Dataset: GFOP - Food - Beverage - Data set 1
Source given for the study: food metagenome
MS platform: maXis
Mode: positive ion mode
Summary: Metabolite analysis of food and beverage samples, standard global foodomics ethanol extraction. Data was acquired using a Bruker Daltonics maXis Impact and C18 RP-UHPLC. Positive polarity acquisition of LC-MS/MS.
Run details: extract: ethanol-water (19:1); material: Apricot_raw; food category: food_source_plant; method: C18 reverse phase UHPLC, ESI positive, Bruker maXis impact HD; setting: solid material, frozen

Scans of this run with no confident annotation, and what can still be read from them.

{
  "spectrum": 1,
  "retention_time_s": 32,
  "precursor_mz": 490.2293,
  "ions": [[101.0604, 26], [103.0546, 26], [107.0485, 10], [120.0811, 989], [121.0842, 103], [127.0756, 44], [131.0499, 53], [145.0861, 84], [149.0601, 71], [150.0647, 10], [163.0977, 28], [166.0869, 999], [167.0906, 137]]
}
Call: Ion formula probably C21H33N5NaO7+. Another ion of the same compound would help confirm this. Estimated probability 0.55.
Peak formulas, by exact mass: 120.0811 C8H10N+ | 127.0756 C7H11O2+ | 131.0499 C9H7O+ | 145.0861 C7H13O3+ | 149.0601 C9H9O2+ | 166.0869 C9H12NO2+

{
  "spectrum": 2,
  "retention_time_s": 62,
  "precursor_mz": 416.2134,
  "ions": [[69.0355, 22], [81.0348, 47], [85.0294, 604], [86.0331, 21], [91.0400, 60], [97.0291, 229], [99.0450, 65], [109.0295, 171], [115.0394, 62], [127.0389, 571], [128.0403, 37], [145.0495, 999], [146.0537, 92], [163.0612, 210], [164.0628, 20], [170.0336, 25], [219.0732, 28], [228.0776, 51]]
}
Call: Tentatively CCCCOC1OC(CO)C(OC2OC(CO)C(O)C(O)C2O)C(O)C1O or a related isomer (C16H30O11, [M+NH4]+). Estimated probability 0.52.
Chance of each structure for C16H30O11 [M+NH4]+: CCCCOC1OC(CO)C(OC2OC(CO)C(O)C(O)C2O)C(O)C1O, p=0.34 | something else, p=0.66
Peak formulas, by exact mass: 85.0294 C4H5O2+ | 91.0400 C3H7O3+ | 97.0291 C5H5O2+ | 99.0450 C5H7O2+ | 109.0295 C6H5O2+ | 115.0394 C5H7O3+ | 127.0389 C6H7O3+ | 145.0495 C6H9O4+ | 163.0612 C6H11O5+

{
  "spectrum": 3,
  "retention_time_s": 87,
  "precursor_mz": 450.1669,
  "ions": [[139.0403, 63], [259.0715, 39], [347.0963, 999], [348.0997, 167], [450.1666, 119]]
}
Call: Ion formula probably C17H30NaO12+. The selected precursor is its M+1 isotope peak. Estimated probability 0.68.
